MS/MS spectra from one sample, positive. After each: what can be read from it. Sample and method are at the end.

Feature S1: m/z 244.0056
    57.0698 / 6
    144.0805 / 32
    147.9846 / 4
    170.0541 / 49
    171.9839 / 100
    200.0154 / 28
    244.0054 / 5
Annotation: Precursor loses CO2 to 200.0154. No confident formula. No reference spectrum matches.

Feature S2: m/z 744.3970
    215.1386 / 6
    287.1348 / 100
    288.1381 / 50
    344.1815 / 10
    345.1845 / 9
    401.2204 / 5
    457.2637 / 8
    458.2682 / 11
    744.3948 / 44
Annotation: Likely formula C32H54N8O12 ([M+H]+, ion C32H55N8O12+). Likely class: Carboxylic acids and derivatives. What was isolated is the M+1 isotope of that ion.

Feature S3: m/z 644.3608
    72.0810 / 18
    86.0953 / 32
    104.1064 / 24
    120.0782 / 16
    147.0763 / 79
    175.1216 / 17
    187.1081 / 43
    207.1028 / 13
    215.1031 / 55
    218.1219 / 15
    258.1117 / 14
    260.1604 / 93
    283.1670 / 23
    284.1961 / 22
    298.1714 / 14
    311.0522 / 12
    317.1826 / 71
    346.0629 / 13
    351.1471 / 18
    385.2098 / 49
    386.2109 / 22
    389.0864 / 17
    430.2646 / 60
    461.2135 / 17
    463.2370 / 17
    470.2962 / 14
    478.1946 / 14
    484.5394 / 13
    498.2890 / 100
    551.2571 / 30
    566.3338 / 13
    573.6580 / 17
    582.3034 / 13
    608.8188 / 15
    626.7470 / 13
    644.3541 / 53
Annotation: Ion formula probably C28H50N7O10+.
Peak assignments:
  72.0810 C4H10N+
  104.1064 C5H14NO+
  147.0763 C5H11N2O3+
  187.1081 C8H15N2O3+
  258.1117 C15H16NO3+
  283.1670 C15H19N6+
  284.1961 C14H26N3O3+
  298.1714 C9H24N5O6+
  311.0522 C13H7N6O4+
  317.1826 C13H25N4O5+
  346.0629 C10H12N5O9+
  385.2098 C19H31NO7+•
  461.2135 C20H33N2O10+ loss of C8H17N5
  551.2571 C25H37N5O9+•
  644.3541 C28H50N7O10+ (precursor)

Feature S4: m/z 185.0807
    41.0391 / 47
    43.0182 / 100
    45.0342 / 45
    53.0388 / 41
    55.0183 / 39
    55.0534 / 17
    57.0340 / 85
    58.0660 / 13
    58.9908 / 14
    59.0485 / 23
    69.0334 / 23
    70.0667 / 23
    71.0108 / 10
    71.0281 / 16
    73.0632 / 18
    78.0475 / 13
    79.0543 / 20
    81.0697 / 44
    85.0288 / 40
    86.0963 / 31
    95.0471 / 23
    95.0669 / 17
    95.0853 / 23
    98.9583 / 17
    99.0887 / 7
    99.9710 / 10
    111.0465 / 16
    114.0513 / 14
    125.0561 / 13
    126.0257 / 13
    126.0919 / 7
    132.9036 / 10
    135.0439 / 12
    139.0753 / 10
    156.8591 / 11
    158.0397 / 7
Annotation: Precursor loses C5H8O4 to 53.0388. Small ions: 95.0853 C7H11+, 85.0288 C4H5O2+, 81.0697 C6H9+, 79.0543 C6H7+, 69.0334 C4H5O+, 59.0485 C3H7O+, 57.0340 C3H5O+, 55.0534 C4H7+, 55.0183 C3H3O+, 53.0388 C4H5+, 45.0342 C2H5O+, 43.0182 C2H3O+, 41.0391 C3H5+. No confident formula. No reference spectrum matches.

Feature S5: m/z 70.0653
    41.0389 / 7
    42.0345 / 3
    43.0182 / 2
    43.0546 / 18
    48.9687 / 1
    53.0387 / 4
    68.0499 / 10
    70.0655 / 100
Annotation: Likely formula C4H7N ([M+H]+, ion C4H8N+).
Peak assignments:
  41.0389 C3H5+ loss of CH3N
  42.0345 C2H4N+ loss of C2H4
  43.0546 C3H7+ loss of HCN
  53.0387 C4H5+ loss of NH3
  70.0655 C4H8N+ (precursor)

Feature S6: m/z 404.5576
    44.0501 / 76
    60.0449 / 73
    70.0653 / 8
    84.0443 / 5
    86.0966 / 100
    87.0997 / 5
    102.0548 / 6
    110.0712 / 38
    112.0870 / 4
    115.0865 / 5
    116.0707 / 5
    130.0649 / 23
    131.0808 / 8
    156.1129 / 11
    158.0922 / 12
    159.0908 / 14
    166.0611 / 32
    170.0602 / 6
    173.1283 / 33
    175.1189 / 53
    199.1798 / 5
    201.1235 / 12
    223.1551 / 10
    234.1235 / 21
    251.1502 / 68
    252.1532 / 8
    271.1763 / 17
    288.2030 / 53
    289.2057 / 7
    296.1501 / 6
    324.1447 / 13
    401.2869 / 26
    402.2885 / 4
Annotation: Small ions: 173.1283 C8H17N2O2+, 159.0908 C10H11N2+, 158.0922 C6H12N3O2+, 156.1129 C7H14N3O+, 131.0808 C5H11N2O2+, 130.0649 C9H8N+, 110.0712 C5H8N3+, 102.0548 C4H8NO2+, 86.0966 C5H12N+, 84.0443 C4H6NO+, 70.0653 C4H8N+, 60.0449 C2H6NO+, 44.0501 C2H6N+. Often a marker: 130.0649 (indole methylene), 110.0712 (histidine immonium), 86.0966 (leucine or isoleucine immonium); isomers are possible. No confident formula. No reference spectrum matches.

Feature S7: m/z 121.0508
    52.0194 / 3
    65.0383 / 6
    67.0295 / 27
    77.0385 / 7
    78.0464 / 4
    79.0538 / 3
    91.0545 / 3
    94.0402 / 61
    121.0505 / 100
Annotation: [M+H]+ of C5H4N4, probably Purine, c1ncc2nc[nH]c2n1.
Peak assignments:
  67.0295 C3H3N2+ loss of C2H2N2
  94.0402 C4H4N3+ loss of HCN
  121.0505 C5H5N4+ (precursor)
Structure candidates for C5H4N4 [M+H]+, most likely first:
  83% Purine, c1ncc2nc[nH]c2n1
  17% none of these

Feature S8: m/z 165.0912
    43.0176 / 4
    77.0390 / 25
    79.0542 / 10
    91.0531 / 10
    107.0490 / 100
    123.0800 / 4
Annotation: Tentatively 4-(4-Hydroxyphenyl)butan-2-one, CC(=O)CCc1ccc(O)cc1 (C10H12O2, [M+H]+).
Peak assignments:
  43.0176 C2H3O+ loss of C8H10O
  77.0390 C6H5+ loss of C4H8O2
  79.0542 C6H7+ loss of C4H6O2
  91.0531 C7H7+ loss of C3H6O2
  107.0490 C7H7O+ loss of C3H6O
  123.0800 C8H11O+ loss of C2H2O
Structure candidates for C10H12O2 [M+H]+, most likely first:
  67% 4-(4-Hydroxyphenyl)butan-2-one, CC(=O)CCc1ccc(O)cc1
  33% none of these

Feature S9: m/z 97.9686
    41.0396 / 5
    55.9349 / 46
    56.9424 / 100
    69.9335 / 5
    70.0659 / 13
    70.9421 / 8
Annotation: Reads as inorganic or metal-containing ion.

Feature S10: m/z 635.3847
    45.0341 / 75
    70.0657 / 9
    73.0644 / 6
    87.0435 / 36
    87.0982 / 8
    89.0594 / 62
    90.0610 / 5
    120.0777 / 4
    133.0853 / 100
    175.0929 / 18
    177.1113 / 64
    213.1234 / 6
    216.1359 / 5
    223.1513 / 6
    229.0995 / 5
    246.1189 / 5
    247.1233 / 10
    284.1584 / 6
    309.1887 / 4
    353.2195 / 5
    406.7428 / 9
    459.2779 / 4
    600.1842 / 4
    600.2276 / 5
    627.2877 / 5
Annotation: [M+H]+ of C28H58O15, probably HO-PEG14-OH, OCCOCCOCCOCCOCCOCCOCCOCCOCCOCCOCCOCCOCCOCCO. Likely class: Organooxygen compounds.
Peak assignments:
  45.0341 C2H5O+
  73.0644 C4H9O+
  87.0435 C4H7O2+
  89.0594 C4H9O2+ (*CCOCCO)
  133.0853 C6H13O3+ (*CCOCCOCCO)
  177.1113 C8H17O4+ (*CCOCCOCCOCCO)
  459.2779 C20H43O11+ (*OCCOCCOCCOCCOCCOCCOCCOCCOCCOCCO)
Structure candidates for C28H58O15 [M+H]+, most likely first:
  85% HO-PEG14-OH, OCCOCCOCCOCCOCCOCCOCCOCCOCCOCCOCCOCCOCCOCCO
  15% none of these

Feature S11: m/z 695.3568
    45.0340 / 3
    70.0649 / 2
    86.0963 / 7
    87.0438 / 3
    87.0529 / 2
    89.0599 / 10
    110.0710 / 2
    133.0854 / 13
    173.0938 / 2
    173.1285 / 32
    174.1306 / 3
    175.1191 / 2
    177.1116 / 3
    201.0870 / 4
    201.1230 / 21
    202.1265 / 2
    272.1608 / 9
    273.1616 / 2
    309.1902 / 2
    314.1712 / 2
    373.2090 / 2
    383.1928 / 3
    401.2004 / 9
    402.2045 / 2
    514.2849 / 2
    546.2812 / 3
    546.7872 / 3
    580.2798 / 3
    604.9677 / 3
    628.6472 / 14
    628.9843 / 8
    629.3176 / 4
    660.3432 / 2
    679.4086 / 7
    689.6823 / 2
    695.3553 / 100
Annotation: Small ions: 173.1285 C8H17N2O2+, 110.0710 C5H8N3+, 89.0599 C4H9O2+, 87.0438 C4H7O2+, 86.0963 C5H12N+, 45.0340 C2H5O+. Often a marker: 89.0599 (polyethylene glycol unit), 86.0963 (leucine or isoleucine immonium); isomers are possible. No confident formula. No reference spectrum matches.

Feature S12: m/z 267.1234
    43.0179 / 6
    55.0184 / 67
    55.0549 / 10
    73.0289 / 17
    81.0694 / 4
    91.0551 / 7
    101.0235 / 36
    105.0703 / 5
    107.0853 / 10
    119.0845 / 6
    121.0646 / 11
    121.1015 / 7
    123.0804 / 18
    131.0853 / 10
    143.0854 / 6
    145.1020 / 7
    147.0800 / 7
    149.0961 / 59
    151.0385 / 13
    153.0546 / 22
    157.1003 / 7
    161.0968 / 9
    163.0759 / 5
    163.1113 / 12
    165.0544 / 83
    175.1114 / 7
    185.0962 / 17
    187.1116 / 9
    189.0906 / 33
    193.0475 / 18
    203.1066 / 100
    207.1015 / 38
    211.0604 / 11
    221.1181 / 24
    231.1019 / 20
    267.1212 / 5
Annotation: Ion formula probably C14H19O5+.
Peak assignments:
  43.0179 C2H3O+
  55.0184 C3H3O+
  55.0549 C4H7+
  73.0289 C3H5O2+ loss of C11H14O3
  81.0694 C6H9+ loss of C8H10O5
  101.0235 C4H5O3+ loss of C10H14O2
  105.0703 C8H9+ loss of C6H10O5
  107.0853 C8H11+ loss of C6H8O5
  119.0845 C9H11+ loss of C5H8O5
  121.0646 C8H9O+ loss of C6H10O4
  121.1015 C9H13+ loss of C5H6O5
  123.0804 C8H11O+ loss of C6H8O4
  131.0853 C10H11+ loss of C4H8O5
  143.0854 C11H11+ loss of C3H8O5
  145.1020 C11H13+ loss of C3H6O5
  147.0800 C10H11O+ loss of C4H8O4
  149.0961 C10H13O+ loss of C4H6O4
  151.0385 C8H7O3+ loss of C6H12O2
  153.0546 C8H9O3+ loss of C6H10O2
  157.1003 C12H13+ loss of C2H6O5
  161.0968 C11H13O+ loss of C3H6O4
  163.0759 C10H11O2+ loss of C4H8O3
  163.1113 C11H15O+ loss of C3H4O4
  165.0544 C9H9O3+ loss of C5H10O2
  175.1114 C12H15O+ loss of C2H4O4
  185.0962 C13H13O+ loss of CH6O4
  187.1116 C13H15O+ loss of CH4O4
  189.0906 C12H13O2+ loss of C2H6O3
  203.1066 C13H15O2+ loss of CH2O2 + H2O
  207.1015 C12H15O3+ loss of C2H4O2
  211.0604 C10H11O5+ loss of C4H8
  231.1019 C14H15O3+ loss of 2 H2O
  267.1212 C14H19O5+ (precursor)

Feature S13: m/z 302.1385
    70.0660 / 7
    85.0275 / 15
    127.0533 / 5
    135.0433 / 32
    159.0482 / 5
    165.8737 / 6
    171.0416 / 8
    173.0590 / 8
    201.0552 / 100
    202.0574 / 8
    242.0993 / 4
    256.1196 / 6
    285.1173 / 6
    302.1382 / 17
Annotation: Tentative formulas, best first: C17H20NO4+ (45% of fragment height). If right, neutral C17H19NO4, [M+H]+. Under C17H20NO4+: peaks explained: 201.0552 C12H9O3+, 173.0590 C11H9O2+, 135.0433 C8H7O2+, 127.0533 C10H7+, 85.0275 C4H5O2+, 70.0660 C4H8N+. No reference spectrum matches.

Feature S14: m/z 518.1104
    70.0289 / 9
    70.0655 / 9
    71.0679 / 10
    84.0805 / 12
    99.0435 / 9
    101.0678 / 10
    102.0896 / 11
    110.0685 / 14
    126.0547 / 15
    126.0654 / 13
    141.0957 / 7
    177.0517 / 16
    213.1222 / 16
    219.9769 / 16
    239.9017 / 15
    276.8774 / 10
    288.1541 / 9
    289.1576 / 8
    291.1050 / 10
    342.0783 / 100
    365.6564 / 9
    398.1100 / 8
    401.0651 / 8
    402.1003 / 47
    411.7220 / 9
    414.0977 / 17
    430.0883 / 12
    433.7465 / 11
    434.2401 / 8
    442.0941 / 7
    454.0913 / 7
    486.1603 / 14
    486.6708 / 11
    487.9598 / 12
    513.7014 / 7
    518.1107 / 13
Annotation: Precursor loses C6H8O6 to 342.0783. Small ions: 126.0654 C5H8N3O+, 126.0547 C6H8NO2+, 84.0805 C5H10N+, 70.0655 C4H8N+, 70.0289 C3H4NO+. No confident formula. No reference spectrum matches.

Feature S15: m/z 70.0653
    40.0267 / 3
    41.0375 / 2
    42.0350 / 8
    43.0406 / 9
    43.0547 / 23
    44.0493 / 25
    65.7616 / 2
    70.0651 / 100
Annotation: Ion formula C4H8N+; adduct and structure open. A better scan would help confirm this.
Peak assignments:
  43.0547 C3H7+ loss of HCN
  44.0493 C2H6N+ loss of C2H2
  70.0651 C4H8N+ (precursor)

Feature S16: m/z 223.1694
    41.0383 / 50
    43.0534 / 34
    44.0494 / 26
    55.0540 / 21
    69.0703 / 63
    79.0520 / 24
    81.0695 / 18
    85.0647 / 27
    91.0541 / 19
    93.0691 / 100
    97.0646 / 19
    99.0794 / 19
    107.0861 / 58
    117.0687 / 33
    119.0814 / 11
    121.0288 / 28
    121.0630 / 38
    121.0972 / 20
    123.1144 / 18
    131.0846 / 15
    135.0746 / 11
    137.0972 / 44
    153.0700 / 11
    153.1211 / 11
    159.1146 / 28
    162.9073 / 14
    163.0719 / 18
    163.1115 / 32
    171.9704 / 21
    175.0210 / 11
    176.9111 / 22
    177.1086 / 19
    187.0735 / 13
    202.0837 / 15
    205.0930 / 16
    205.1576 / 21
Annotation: Ion formula C14H23O2+; adduct and structure open.

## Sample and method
Source: Homo sapiens
MS platform: 6545 Q-TOF LC/MS
Dose: 30 uL injection
Project: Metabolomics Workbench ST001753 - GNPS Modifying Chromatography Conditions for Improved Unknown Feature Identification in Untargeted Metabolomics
Keywords: GNPS
